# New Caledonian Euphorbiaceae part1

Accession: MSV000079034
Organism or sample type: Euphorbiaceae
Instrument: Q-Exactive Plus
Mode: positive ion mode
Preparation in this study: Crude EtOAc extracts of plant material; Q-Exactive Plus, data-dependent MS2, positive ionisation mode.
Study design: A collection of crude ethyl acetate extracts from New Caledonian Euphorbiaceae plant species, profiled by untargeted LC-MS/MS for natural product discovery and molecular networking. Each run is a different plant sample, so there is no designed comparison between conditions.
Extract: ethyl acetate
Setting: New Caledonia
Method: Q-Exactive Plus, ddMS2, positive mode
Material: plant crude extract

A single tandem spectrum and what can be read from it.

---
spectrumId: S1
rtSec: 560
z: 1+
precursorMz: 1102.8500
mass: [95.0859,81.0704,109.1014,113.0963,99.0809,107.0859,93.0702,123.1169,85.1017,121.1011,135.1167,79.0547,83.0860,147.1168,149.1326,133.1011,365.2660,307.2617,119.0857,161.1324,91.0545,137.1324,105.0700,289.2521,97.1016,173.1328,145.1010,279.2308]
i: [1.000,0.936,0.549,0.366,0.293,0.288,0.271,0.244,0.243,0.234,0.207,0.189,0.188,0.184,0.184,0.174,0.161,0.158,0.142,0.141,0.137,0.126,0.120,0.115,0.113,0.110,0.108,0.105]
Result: Low-mass fragments fit 113.0963 C7H13O+, 109.1014 C8H13+, 107.0859 C8H11+, 99.0809 C6H11O+, 95.0859 C7H11+, 93.0702 C7H9+, 85.1017 C6H13+, 81.0704 C6H9+.
